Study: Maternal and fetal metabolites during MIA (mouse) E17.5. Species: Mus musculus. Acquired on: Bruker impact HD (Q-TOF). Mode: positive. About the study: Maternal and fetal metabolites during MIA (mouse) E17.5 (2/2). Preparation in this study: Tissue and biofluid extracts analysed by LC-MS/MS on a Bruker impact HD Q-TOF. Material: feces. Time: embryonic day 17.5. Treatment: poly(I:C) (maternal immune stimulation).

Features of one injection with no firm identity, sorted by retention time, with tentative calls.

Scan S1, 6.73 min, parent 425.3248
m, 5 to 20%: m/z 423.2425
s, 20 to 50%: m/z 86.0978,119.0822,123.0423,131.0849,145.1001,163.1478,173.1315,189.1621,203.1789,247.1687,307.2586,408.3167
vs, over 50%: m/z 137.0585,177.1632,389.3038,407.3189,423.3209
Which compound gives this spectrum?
Precursor loses 2 H2O to 389.3038. Low-mass fragments fit 173.1315 C13H17+, 163.1478 C12H19+, 145.1001 C11H13+, 131.0849 C10H11+. No formula scored well. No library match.

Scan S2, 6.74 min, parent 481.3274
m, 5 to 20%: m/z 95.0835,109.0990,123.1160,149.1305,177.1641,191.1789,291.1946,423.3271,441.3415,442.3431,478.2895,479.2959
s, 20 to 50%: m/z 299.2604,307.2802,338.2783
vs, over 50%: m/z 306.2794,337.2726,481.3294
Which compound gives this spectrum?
Likely formula C29H46O4 ([M+Na]+, ion C29H46NaO4+). Another ion of the same compound would help confirm this.
Fragment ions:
  123.1160 C9H15+
  149.1305 C11H17+
  191.1789 C14H23+
  291.1946 C18H27O3+
  337.2726 C21H37O3+
  481.3294 C29H46NaO4+ precursor

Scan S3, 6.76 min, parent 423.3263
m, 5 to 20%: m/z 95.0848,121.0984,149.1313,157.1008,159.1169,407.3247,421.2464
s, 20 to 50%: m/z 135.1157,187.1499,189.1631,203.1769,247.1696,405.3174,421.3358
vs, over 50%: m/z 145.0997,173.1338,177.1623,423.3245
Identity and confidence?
Ion formula probably C29H43O2+.
Fragment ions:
  95.0848 C7H11+
  135.1157 C10H15+
  145.0997 C11H13+
  149.1313 C11H17+
  157.1008 C12H13+
  159.1169 C12H15+
  177.1623 C13H21+
  189.1631 C14H21+
  203.1769 C15H23+
  423.3245 C29H43O2+ precursor
